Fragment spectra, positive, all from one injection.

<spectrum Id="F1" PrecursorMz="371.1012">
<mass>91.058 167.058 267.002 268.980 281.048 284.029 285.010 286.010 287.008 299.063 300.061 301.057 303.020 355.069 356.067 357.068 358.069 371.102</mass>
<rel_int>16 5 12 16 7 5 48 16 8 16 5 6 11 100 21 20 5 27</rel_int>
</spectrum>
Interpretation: Reads as siloxane background ion. It comes off at 10.2 min.

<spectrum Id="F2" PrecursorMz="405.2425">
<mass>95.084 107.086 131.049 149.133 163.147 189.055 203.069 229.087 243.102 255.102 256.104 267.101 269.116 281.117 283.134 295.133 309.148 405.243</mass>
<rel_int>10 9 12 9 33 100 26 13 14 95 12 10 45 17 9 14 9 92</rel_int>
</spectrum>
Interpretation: Tentative formulas, best first: C27H33O3+ (score 0.64, explains 93%). If C27H33O3+: fragments: 309.148 C20H21O3+, 295.133 C19H19O3+, 283.134 C18H19O3+, 281.117 C18H17O3+, 269.116 C17H17O3+, 267.101 C17H15O3+, 255.102 C16H15O3+, 243.102 C15H15O3+, 229.087 C14H13O3+, 203.069 C12H11O3+, 189.055 C11H9O3+, 163.147 C12H19+, 149.133 C11H17+, 131.049 C9H7O+, 107.086 C8H11+, 95.084 C7H11+. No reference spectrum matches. It comes off at 9.9 min.

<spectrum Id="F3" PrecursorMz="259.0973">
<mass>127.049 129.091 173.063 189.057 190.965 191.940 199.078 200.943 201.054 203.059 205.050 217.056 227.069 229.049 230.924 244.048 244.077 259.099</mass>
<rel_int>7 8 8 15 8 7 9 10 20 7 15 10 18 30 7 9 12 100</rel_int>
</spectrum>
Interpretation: Neutral losses: CH4O to 227.069, C2H4O2 to 199.078. Formula: undetermined. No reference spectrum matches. It comes off at 10.2 min.

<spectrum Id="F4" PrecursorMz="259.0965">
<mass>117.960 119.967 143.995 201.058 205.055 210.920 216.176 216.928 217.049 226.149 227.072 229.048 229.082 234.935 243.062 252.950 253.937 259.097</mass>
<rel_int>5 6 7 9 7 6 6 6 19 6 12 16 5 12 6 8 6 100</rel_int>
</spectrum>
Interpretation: Ion formula C15H15O4+; adduct and structure open. It comes off at 10.0 min.

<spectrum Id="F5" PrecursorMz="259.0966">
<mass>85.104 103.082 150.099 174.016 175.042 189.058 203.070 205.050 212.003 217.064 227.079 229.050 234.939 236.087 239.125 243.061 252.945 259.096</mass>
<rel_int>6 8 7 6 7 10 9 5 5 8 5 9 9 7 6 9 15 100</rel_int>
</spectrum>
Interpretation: Ion formula C15H15O4+; adduct and structure open. This scan alone may not settle the call. It comes off at 10.3 min.

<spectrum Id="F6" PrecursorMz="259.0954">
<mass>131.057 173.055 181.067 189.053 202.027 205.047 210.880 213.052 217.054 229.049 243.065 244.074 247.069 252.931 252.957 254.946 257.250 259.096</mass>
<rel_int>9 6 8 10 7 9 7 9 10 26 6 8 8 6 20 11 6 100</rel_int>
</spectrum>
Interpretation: Ion formula C15H15O4+; adduct and structure open. This scan alone may not settle the call. It comes off at 10.2 min.

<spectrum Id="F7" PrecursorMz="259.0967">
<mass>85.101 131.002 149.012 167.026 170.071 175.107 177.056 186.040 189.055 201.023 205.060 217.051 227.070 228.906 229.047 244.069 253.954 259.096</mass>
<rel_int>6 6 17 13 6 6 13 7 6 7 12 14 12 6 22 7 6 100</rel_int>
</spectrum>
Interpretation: Ion formula C15H15O4+; adduct and structure open. It comes off at 10.3 min.

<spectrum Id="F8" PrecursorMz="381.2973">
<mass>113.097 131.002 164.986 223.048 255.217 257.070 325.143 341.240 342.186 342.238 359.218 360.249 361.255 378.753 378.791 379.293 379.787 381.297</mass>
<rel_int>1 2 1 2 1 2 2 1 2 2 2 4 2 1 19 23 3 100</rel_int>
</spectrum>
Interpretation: Ion formula C21H42NaO4+; adduct and structure open. Another ion of the same compound would help confirm this. It comes off at 10.4 min.

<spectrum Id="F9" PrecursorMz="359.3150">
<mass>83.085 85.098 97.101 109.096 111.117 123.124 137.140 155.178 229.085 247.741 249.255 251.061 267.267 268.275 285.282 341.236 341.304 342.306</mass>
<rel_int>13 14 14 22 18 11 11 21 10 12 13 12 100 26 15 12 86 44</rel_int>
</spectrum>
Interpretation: C21H43O4+; most likely C21H42O4 as [M+H]+. No structure assigned. It comes off at 10.3 min.
Peaks: 341.304: C21H41O3+ (loss of H2O); 267.267: C18H35O+ (loss of C3H8O3); 155.178: C11H23+; 111.117: C8H15+; 97.101: C7H13+; 83.085: C6H11+

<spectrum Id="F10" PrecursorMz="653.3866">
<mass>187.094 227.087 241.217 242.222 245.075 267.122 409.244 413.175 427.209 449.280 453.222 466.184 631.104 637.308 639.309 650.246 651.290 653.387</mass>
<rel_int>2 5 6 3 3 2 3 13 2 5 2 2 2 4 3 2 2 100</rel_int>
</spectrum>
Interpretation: C33H58NaO11+; most likely C33H58O11 as [M+Na]+. No structure assigned. This scan alone may not settle the call. It comes off at 10.0 min.
Peaks: 653.387: C33H58NaO11+ precursor; 413.175: C18H30NaO9+; 409.244: C19H37O9+; 241.217: C15H29O2+; 227.087: C18H11+; 187.094: C7H16NaO4+

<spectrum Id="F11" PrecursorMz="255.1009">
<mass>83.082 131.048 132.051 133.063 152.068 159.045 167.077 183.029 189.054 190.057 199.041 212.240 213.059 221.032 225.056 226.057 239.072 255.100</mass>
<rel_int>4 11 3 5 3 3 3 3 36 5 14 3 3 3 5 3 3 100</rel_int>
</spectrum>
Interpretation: Tentative composition C16H15O3+. It comes off at 10.0 min.
Peaks: 255.100: C16H15O3+ precursor; 225.056: C14H9O3+ (loss of C2H6); 189.054: C11H9O3+ (loss of C5H6); 159.045: C10H7O2+ (loss of C6H8O); 133.063: C9H9O+; 131.048: C9H7O+

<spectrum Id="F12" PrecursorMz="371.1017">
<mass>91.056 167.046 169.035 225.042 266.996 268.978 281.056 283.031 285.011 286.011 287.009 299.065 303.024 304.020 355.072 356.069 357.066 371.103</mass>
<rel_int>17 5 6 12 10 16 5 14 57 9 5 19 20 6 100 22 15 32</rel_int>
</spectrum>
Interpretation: Reads as siloxane background ion. It comes off at 10.2 min.

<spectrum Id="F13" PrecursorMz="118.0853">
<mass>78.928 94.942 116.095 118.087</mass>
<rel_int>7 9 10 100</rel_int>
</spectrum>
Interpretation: Ion formula C5H12NO2+; adduct and structure open. This scan alone may not settle the call. It comes off at 10.3 min.

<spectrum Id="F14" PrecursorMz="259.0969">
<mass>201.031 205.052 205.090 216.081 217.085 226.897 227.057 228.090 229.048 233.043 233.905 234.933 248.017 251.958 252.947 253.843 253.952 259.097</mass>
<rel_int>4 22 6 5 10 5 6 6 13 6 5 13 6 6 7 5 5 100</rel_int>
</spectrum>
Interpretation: Ion formula C15H15O4+; adduct and structure open. This scan alone may not settle the call. It comes off at 10.1 min.

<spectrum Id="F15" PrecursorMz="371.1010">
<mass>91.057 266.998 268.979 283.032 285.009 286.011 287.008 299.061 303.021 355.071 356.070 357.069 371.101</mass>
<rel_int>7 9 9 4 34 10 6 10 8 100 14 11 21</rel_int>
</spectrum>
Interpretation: Reads as siloxane background ion. It comes off at 10.2 min.

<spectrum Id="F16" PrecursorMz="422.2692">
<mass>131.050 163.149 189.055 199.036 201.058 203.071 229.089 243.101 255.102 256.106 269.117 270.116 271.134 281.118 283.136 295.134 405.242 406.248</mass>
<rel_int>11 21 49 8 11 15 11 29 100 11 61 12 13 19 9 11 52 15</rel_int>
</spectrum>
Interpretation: Neutral losses: NH3 to 405.242. Tentative formulas, best first: C27H36NO3+ (score 0.73, explains 83%). If C27H36NO3+: main product ions: 405.242 C27H33O3+, 295.134 C19H19O3+, 281.118 C18H17O3+, 271.134 C17H19O3+, 269.117 C17H17O3+, 255.102 C16H15O3+, 243.101 C15H15O3+, 203.071 C12H11O3+, 189.055 C11H9O3+, 163.149 C12H19+, 131.050 C9H7O+. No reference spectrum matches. It comes off at 10.0 min.

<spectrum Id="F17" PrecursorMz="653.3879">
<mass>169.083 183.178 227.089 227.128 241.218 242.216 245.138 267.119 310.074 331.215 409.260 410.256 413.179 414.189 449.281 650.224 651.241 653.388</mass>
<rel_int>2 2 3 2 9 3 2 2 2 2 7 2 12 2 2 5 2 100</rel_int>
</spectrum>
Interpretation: C33H58NaO11+; most likely C33H58O11 as [M+Na]+. No structure assigned. This scan alone may not settle the call. It comes off at 10.1 min.
Peaks: 653.388: C33H58NaO11+ precursor; 409.260: C23H37O6+; 267.119: C12H20NaO5+; 245.138: C12H21O5+; 227.128: C12H19O4+; 169.083: C7H14NaO3+

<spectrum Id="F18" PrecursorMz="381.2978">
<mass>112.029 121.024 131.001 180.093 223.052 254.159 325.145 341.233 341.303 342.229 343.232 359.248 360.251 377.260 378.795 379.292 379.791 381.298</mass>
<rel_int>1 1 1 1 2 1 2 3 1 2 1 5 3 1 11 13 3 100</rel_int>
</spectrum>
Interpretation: Ion formula C21H42NaO4+; adduct and structure open. Another ion of the same compound would help confirm this. It comes off at 10.4 min.

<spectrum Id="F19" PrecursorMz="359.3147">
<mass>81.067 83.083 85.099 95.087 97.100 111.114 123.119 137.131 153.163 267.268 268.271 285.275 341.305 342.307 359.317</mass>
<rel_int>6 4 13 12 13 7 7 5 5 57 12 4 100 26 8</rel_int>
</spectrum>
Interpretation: Probably MG 18:0, C21H42O4, as [M+H]+. This scan alone may not settle the call. It comes off at 10.4 min.
Peaks: 359.317: C21H43O4+ precursor; 341.305: C21H41O3+ (loss of H2O); 267.268: C18H35O+ (loss of C3H8O3); 153.163: C11H21+; 97.100: C7H13+

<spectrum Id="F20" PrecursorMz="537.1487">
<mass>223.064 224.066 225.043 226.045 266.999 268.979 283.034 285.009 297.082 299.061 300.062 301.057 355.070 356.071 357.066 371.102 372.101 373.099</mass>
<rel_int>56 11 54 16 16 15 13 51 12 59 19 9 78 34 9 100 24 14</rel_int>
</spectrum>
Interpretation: Reads as siloxane background ion. It comes off at 10.2 min.

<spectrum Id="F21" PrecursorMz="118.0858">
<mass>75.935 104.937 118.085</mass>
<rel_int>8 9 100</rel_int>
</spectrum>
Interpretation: Tentative composition C5H12NO2+. This scan alone may not settle the call. It comes off at 10.3 min.

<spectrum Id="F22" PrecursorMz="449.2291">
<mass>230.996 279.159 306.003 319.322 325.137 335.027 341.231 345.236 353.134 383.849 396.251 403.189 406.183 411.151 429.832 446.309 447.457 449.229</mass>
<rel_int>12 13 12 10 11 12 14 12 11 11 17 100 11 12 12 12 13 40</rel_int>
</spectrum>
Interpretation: Tentative composition C26H34NaO5+. This scan alone may not settle the call. Much of the strong signal is not assigned to this ion. It comes off at 10.3 min.

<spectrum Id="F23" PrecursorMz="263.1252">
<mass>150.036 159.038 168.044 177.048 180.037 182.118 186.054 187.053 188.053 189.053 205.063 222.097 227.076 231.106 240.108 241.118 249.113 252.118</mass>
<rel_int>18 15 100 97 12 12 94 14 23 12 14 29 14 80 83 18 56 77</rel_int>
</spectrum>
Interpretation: Tentative composition C15H19O4+. Another ion of the same compound would help confirm this. Much of the strong signal is not assigned to this ion. It comes off at 10.0 min.

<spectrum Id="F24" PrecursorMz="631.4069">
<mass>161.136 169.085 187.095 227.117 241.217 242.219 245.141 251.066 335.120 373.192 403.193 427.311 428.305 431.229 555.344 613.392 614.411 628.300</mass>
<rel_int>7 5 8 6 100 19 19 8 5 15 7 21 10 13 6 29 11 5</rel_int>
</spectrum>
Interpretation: C33H59O11+; most likely C33H58O11 as [M+H]+. No structure assigned. Another ion of the same compound would help confirm this. It comes off at 10.0 min.
Peaks: 613.392: C33H57O10+ (loss of H2O); 431.229: C21H35O9+; 403.193: C19H31O9+; 241.217: C15H29O2+; 187.095: C9H15O4+; 169.085: C9H13O3+

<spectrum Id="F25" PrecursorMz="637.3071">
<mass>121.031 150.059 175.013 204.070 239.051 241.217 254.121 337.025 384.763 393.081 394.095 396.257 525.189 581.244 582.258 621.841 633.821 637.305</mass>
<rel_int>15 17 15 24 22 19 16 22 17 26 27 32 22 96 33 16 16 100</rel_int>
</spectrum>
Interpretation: Tentative composition C23H46N6NaO13+. This scan alone may not settle the call. It comes off at 10.0 min.
Peaks: 637.305: C23H46N6NaO13+ precursor; 254.121: C8H17N5NaO3+; 241.217: C15H29O2+
Candidates for C23H46N6O13 [M+Na]+, with the chance of each: Neomycin, NCC1OC(OC2C(CO)OC(OC3C(O)C(N)CC(N)C3OC3OC(CN)C(O)C(O)C3N)C2O)C(N)C(O)C1O (16%); none of these (84%)

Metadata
Source: Citrus sinensis
Instrument: maXis 4G
Preparation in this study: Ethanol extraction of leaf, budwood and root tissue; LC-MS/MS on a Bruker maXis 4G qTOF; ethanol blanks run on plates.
Sample: extract: ethanol; disease rating: 0.5; setting: orchard grove; material: Roots; genotype: rootstock Sour Orange; strain: Parson Brown scion
Study: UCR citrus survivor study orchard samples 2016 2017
